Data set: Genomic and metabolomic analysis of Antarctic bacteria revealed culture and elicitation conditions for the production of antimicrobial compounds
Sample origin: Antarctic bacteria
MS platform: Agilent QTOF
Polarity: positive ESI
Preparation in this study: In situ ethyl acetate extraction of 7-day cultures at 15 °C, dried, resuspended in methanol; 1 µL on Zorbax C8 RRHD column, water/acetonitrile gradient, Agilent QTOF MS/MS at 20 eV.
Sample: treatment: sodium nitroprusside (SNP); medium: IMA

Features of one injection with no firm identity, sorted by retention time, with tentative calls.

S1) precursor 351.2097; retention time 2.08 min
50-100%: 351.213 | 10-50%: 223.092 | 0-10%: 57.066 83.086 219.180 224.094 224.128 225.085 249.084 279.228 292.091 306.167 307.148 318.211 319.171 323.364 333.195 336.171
Low-mass fragments fit 83.086 C6H11+. Candidate ion formulas, none certain: C15H31N2O7+ 0.33.

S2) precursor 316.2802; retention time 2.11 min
50-100%: 87.044 [C4H7O2+] 256.264 [C16H34NO+ (loss of C2H4O2)] | 10-50%: 88.046 257.266 | 0-10%: 57.069 [C4H9+] 70.067 88.076 [C4H10NO+] 102.090 [C5H12NO+] 106.085 230.248 274.265
Tentatively 2-[dodecyl(2-hydroxyethyl)amino]ethyl acetate, CCCCCCCCCCCCN(CCO)CCOC(C)=O or a related isomer (C18H37NO3, [M+H]+).
Structure candidates for C18H37NO3 [M+H]+, most likely first: 58% 2-[dodecyl(2-hydroxyethyl)amino]ethyl acetate, CCCCCCCCCCCCN(CCO)CCOC(C)=O; 42% none of these

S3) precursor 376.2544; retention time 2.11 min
50-100%: 57.071 [C4H9+ (piece *C(C)(C)C)] | 10-50%: 105.075 125.070 [C6H9N2O+] 209.127 [C11H17N2O2+ (loss of C10H17NO)] 218.125 228.101 275.175 [C16H23N2O2+ (piece *c1cc(NC(=O)C(C)(C)C)cc(NC(=O)C(C)(C)C)c1)] 302.182 303.186 | 0-10%: 58.071 62.980 91.053 [C7H7+] 107.059 [C6H7N2+] 126.054 [C6H8NO2+] 146.095 191.125 208.148 212.114 219.105 219.135 245.129 [C14H17N2O2+ (loss of C7H17NO)] 292.201 [C16H26N3O2+ (piece *Nc1cc(NC(=O)C(C)(C)C)cc(NC(=O)C(C)(C)C)c1)] 293.187 293.221 [C17H29N2O2+ (loss of C4H5NO)] 335.138
[M+H]+ of C21H33N3O3, probably CC(C)(C)C(=O)Nc1cc(NC(=O)C(C)(C)C)cc(NC(=O)C(C)(C)C)c1. Class: Benzene and substituted derivatives.
Structure candidates for C21H33N3O3 [M+H]+, most likely first: 71% CC(C)(C)C(=O)Nc1cc(NC(=O)C(C)(C)C)cc(NC(=O)C(C)(C)C)c1; 29% none of these

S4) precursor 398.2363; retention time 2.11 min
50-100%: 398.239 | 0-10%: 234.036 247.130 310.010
Composition C21H33N3NaO3+; not identified further. Another ion of the same compound would help confirm this.

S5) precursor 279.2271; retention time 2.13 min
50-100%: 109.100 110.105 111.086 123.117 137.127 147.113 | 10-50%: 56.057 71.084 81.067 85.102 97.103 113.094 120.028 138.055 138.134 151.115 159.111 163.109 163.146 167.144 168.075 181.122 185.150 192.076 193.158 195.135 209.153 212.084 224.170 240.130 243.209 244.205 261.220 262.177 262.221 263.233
Composition C16H32NaO2+; not identified further. Another ion of the same compound would help confirm this.

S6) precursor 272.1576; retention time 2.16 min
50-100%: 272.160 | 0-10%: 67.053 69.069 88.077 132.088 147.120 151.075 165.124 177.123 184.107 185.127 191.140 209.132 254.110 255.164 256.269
Low-mass fragments fit 88.077 C4H10NO+, 69.069 C5H9+.

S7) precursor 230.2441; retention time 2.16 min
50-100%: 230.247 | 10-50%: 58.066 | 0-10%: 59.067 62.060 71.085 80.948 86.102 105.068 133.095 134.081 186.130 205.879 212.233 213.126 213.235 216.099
Neutral losses: H2O to 212.233.

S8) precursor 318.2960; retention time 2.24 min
50-100%: 318.300 [precursor] | 10-50%: 57.069 [C4H9+] 58.064 [C3H8N+] 71.083 74.059 [C3H8NO+] 88.076 [C4H10NO+] 122.079 [C4H12NO3+ (loss of C14H28)] 270.279 [C17H36NO+ (loss of CH4O2)] | 0-10%: 56.050 [C3H6N+] 60.045 [C2H6NO+] 73.065 [C4H9O+] 85.100 [C6H13+] 89.061 104.070 109.081 110.058 118.086 [C5H12NO2+] 124.081 133.084 234.923 271.280 274.272 [C16H36NO2+ (loss of C2H4O)] 275.114 282.282 289.968 299.034 300.291 [C18H38NO2+ (loss of H2O)] 301.287
Tentatively N,N-bis(2-hydroxyethyl)tetradecan-1-amine oxide, CCCCCCCCCCCCCC[N+]([O-])(CCO)CCO or a related isomer (C18H39NO3, [M+H]+). Class: Organonitrogen compounds.
Structure candidates for C18H39NO3 [M+H]+, most likely first: 67% N,N-bis(2-hydroxyethyl)tetradecan-1-amine oxide, CCCCCCCCCCCCCC[N+]([O-])(CCO)CCO; 33% none of these

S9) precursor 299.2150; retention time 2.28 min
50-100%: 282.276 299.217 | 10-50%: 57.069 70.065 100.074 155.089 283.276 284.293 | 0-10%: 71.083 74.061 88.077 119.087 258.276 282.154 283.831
Low-mass fragments fit 74.061 C3H8NO+, 70.065 C4H8N+, 57.069 C4H9+. Possible markers: 70.065 (proline immonium).

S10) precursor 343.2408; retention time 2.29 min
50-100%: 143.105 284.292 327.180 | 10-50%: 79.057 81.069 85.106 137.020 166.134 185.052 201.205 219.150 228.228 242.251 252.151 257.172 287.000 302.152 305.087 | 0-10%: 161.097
Ion formula probably C17H36NaO5+. Another ion of the same compound would help confirm this.

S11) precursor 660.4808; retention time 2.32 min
50-100%: 660.489 [precursor] | 10-50%: 57.070 [C4H9+] 133.086 [C6H13O3+] | 0-10%: 71.084 [C5H11+] 73.062 89.059 [C4H9O2+] 131.068 134.082 154.078 155.083 [C12H11+] 177.053 [C10H9O3+] 177.110 [C8H17O4+] 221.140 229.210 265.156 [C19H21O+] 273.240 [C16H33O3+] 309.197 313.232 316.118 459.092 459.281 [C20H43O11+] 508.132 529.269 643.458 [C32H67O12+ (loss of NH3)] 643.484 644.464 657.914
Ion formula probably C32H70NO12+. A better scan would help confirm this.

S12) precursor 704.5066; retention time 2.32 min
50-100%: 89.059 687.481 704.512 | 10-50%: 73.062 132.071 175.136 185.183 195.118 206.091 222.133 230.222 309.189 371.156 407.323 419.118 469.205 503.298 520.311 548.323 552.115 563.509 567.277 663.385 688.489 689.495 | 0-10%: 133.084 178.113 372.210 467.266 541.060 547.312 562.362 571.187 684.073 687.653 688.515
Ion formula probably C34H74NO13+. A better scan would help confirm this.

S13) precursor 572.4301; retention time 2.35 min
50-100%: 89.059 [C4H9O2+] | 10-50%: 133.084 [C6H13O3+] 133.094 141.158 177.112 [C8H17O4+] 289.156 415.256 [C18H39O10+ (loss of C10H23N)] 548.088 555.409 [C28H59O10+ (loss of NH3)] 556.400 [C27H58NO10+ (loss of CH4)] 572.430 [precursor] | 0-10%: 73.068 83.085 [C6H11+] 88.074 90.059 117.092 [C6H13O2+] 230.215 231.218 234.083 265.159 [C19H21O+] 273.241 [C16H33O3+] 308.143 320.254 327.197 371.245 379.294 383.154 384.182 397.253 416.271 457.236 487.307 505.617 527.347 555.855
Likely formula C28H58O10 ([M+NH4]+, ion C28H62NO10+). A better scan would help confirm this.
Structure candidates for C28H58O10 [M+NH4]+, most likely first: 39% CCCCCCCCCCOCCOCCOCCOCCOCCOCCOCCOCCOCCO; 3% CC(C)CCCCCCCOCCOCCOCCOCCOCCOCCOCCOCCOCCO; 58% none of these

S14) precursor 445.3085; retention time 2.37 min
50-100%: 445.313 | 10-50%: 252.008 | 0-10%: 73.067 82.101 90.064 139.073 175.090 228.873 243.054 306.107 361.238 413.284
Composition C22H46NaO7+; not identified further. Another ion of the same compound would help confirm this.

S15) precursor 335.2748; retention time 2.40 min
50-100%: 89.059 195.123 [C8H19O5+ (loss of C10H20)] | 10-50%: 71.084 [C5H11+] 133.086 | 0-10%: 57.071 [C4H9+] 72.089 73.064 [C4H9O+] 82.069 83.086 [C6H11+] 99.119 134.085 151.094 177.108 178.113 185.185 196.122 248.235 292.262
Tentatively 2-[2-[2-(2-decoxyethoxy)ethoxy]ethoxy]ethanol, CCCCCCCCCCOCCOCCOCCOCCO or a related isomer (C18H38O5, [M+H]+).
Structure candidates for C18H38O5 [M+H]+, most likely first: 53% 2-[2-[2-(2-decoxyethoxy)ethoxy]ethoxy]ethanol, CCCCCCCCCCOCCOCCOCCOCCO; 6% 2-[2-[2-[2-(3-methylnonoxy)ethoxy]ethoxy]ethoxy]ethanol, CCCCCCC(C)CCOCCOCCOCCOCCO; 3% 2-[2-[2-[2-(2-methylnonoxy)ethoxy]ethoxy]ethoxy]ethanol, CCCCCCCC(C)COCCOCCOCCOCCO; 38% none of these

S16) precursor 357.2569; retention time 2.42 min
50-100%: 129.093 | 10-50%: 57.069 [C4H9+] 71.086 [C5H11+] 73.027 [C3H5O2+] 87.045 [C4H7O2+] 256.108
Likely formula C18H38O5 ([M+Na]+, ion C18H38NaO5+). Class: Organooxygen compounds. Another ion of the same compound would help confirm this.
